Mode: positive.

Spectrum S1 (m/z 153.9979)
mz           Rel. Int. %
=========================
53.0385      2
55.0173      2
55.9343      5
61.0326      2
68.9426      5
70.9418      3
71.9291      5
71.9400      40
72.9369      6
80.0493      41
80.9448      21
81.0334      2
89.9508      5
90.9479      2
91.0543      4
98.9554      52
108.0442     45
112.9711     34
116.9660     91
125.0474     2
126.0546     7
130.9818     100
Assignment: Likely inorganic or metal-containing ion. Observed at 3.0 min.

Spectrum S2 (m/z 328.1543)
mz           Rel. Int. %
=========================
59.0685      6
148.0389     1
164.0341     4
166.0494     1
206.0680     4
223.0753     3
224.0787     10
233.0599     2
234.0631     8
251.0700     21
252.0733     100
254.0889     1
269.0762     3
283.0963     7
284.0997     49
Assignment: The ion is C19H22NO4+. This scan alone may not settle the call. Some main peaks are unassigned, so the spectrum may be mixed. Observed at 3.2 min.

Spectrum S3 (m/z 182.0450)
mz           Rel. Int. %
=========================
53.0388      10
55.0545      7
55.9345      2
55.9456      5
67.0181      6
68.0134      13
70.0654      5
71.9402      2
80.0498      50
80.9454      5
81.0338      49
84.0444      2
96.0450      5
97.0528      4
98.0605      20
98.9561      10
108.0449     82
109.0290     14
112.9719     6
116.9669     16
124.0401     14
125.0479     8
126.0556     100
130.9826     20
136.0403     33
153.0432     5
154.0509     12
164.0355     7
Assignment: Likely formula C8H7NO4 ([M+H]+, ion C8H8NO4+). Observed at 3.2 min.
Peak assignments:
- 53.0388 = C4H5+
- 67.0181 = C4H3O+
- 68.0134 = C3H2NO+
- 80.0498 = C5H6N+
- 81.0338 = C5H5O+
- 96.0450 = C5H6NO+ loss of C3H2O3
- 98.0605 = C5H8NO+ loss of C3O3
- 108.0449 = C6H6NO+ loss of C2H2O3
- 109.0290 = C6H5O2+ loss of C2H3NO2
- 126.0556 = C6H8NO2+ loss of C2O2
Possible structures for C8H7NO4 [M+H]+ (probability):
- O=C1Nc2ccc(O)cc2OC1O: 23%
- something else: 77%

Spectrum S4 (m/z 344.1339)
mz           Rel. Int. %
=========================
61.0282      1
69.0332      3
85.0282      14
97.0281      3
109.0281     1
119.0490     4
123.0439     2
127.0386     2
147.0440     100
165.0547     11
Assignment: [M+NH4]+ of C15H18O8; a weak lead is Coumaroyl Hexoside, O=C(C=Cc1ccc(O)cc1)OC1OC(CO)C(O)C(O)C1O or something close to it. Likely class: Cinnamic acids and derivatives. Observed at 3.4 min.
Peak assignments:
- 85.0282 = C4H5O2+
- 147.0440 = C9H7O2+
- 165.0547 = C9H9O3+
Possible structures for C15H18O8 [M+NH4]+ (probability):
- Coumaroyl Hexoside, O=C(C=Cc1ccc(O)cc1)OC1OC(CO)C(O)C(O)C1O: 55%
- O=C(C=Cc1ccccc1O)OC1OC(CO)C(O)C(O)C1O: 5%
- O=C(C=Cc1ccc(O)cc1)OCC1OC(O)C(O)C(O)C1O: 4%
- O=C(O)C=Cc1ccc(OC2OC(CO)C(O)C(O)C2O)cc1: 4%
- something else: 32%

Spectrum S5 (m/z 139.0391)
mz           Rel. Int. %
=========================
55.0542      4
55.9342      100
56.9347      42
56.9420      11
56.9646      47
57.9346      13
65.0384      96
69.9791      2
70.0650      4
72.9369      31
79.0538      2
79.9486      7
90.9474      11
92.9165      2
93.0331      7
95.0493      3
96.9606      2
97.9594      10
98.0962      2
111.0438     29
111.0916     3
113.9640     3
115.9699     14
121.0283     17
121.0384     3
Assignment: Ion formula probably C7H7O3+. Some main peaks are unassigned, so the spectrum may be mixed. Observed at 3.2 min.

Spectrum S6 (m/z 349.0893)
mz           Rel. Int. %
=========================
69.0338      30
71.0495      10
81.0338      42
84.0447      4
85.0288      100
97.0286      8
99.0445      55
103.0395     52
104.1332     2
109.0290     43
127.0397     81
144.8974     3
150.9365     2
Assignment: [M+Na]+ of C15H18O8; a weak lead is Coumaroyl Hexoside, O=C(C=Cc1ccc(O)cc1)OC1OC(CO)C(O)C(O)C1O or something close to it. Likely class: Cinnamic acids and derivatives. This ion alone may not settle the call. Observed at 3.4 min.
Peak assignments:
- 69.0338 = C4H5O+
- 71.0495 = C4H7O+
- 81.0338 = C5H5O+
- 85.0288 = C4H5O2+
- 97.0286 = C5H5O2+
- 99.0445 = C5H7O2+
- 103.0395 = C4H7O3+
- 109.0290 = C6H5O2+
- 127.0397 = C6H7O3+

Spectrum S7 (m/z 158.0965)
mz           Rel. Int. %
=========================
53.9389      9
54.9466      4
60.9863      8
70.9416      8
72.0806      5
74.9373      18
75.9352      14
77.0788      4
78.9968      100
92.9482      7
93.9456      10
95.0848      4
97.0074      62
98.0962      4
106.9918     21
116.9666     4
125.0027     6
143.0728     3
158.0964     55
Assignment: Ion formula probably C11H12N+. This spectrum alone may not be enough to confirm it. Some main peaks are unassigned, so the spectrum may be mixed. Observed at 3.1 min.

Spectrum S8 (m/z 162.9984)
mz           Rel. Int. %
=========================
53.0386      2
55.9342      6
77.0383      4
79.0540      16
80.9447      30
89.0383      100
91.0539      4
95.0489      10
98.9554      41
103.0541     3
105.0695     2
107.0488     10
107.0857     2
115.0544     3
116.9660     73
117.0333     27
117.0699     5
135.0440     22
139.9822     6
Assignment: Likely inorganic or metal-containing ion. This scan alone may not settle the call. Observed at 3.1 min.

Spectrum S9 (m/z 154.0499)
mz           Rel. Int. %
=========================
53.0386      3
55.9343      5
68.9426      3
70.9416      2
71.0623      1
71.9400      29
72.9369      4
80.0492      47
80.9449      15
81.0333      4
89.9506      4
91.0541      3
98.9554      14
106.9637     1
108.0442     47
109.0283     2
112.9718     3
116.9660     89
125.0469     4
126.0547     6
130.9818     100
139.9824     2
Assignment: Likely formula C7H7NO3 ([M+H]+, ion C7H8NO3+). Some main peaks are unassigned, so the spectrum may be mixed. Observed at 3.0 min.

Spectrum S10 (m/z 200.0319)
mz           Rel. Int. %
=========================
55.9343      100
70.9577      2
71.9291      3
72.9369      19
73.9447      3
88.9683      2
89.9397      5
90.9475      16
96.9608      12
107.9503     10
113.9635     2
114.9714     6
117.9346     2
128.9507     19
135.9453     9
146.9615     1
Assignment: The ion is C9H7NNaO3+. This ion alone may not settle the call. Some main peaks are unassigned, so the spectrum may be mixed. Observed at 3.1 min.

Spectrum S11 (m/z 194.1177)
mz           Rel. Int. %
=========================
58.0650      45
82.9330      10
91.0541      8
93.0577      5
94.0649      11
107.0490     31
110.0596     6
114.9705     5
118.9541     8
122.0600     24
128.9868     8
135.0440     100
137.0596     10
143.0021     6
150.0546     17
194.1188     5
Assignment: [M]+ of C11H16NO2; a weak lead is (4-carboxyphenyl)methyl-trimethylazanium, C[N+](C)(C)Cc1ccc(C(=O)O)cc1 or something close to it. Observed at 3.1 min.
Peak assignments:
- 58.0650 = C3H8N+
- 91.0541 = C7H7+
- 94.0649 = C6H8N+
- 107.0490 = C7H7O+ loss of C4H9NO
- 110.0596 = C6H8NO+ loss of C5H8O
- 122.0600 = C7H8NO+ loss of C4H8O
- 135.0440 = C8H7O2+ loss of C3H9N
- 137.0596 = C8H9O2+ loss of C3H7N
- 150.0546 = C8H8NO2+ loss of C3H8
- 194.1188 = C11H16NO2+ precursor
Possible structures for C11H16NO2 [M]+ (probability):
- (4-carboxyphenyl)methyl-trimethylazanium, C[N+](C)(C)Cc1ccc(C(=O)O)cc1: 32%
- (3-carboxyphenyl)methyl-trimethylazanium, C[N+](C)(C)Cc1cccc(C(=O)O)c1: 6%
- something else: 62%

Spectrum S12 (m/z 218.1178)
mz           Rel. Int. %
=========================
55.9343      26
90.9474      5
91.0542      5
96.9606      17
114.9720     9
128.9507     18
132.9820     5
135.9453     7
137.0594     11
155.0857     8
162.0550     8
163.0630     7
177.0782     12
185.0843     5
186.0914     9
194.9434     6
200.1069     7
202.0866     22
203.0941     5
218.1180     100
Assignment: Ion formula probably C13H16NO2+. Observed at 3.4 min.

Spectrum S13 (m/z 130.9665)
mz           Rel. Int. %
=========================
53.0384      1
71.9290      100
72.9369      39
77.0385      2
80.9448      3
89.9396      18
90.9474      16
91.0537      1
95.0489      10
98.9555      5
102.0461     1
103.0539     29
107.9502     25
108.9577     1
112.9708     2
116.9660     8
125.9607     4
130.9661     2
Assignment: Likely inorganic or metal-containing ion. Observed at 3.3 min.

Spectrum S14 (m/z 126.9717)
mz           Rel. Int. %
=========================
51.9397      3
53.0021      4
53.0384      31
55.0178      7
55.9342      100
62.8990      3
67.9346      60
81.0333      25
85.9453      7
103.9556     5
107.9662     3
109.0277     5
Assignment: Reads as iron adduct ion (FeC3H5NO+). Observed at 3.3 min.

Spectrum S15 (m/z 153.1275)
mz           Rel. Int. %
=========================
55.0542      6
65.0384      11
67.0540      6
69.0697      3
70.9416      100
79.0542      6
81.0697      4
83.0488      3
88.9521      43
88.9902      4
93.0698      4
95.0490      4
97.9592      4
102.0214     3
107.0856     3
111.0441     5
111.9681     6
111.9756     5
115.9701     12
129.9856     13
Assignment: Likely formula C10H16O ([M+H]+, ion C10H17O+). Some main peaks are unassigned, so the spectrum may be mixed. Observed at 3.1 min.

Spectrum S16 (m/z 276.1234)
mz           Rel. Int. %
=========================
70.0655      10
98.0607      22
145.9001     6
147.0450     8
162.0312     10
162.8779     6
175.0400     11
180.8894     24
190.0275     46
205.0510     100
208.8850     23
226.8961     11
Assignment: The ion is C15H18NO4+. This scan alone may not settle the call. Observed at 3.0 min.

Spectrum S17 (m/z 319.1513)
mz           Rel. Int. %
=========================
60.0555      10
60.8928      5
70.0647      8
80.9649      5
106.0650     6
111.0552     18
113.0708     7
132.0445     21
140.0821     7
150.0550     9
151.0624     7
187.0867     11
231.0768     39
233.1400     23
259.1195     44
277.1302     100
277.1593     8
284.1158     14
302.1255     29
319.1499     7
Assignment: Fragments with one fitting formula: 113.0708 C5H9N2O+, 111.0552 C5H7N2O+, 106.0650 C7H8N+, 70.0647 C4H8N+. Observed at 3.1 min.

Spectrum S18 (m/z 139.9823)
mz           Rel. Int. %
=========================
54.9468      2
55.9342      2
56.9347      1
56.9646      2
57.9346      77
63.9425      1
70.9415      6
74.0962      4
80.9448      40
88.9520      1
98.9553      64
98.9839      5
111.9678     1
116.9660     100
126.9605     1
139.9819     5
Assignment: Likely inorganic or metal-containing ion. Observed at 3.1 min.

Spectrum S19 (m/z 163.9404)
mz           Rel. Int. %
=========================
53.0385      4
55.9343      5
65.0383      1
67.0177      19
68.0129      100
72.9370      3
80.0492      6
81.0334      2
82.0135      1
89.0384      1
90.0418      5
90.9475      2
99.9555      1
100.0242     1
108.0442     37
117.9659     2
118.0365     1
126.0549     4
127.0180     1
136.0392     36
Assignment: Reads as iron adduct ion (FeC2H4O5+). This scan alone may not settle the call. Observed at 3.1 min.

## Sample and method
Organism or sample type: Piper
Instrument: Orbitrap ID-X
Preparation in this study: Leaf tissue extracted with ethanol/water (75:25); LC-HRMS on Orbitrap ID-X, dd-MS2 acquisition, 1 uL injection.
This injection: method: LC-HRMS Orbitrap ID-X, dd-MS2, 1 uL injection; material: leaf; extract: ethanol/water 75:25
Title: Piper Plants LC-HRMS Screening
Tags: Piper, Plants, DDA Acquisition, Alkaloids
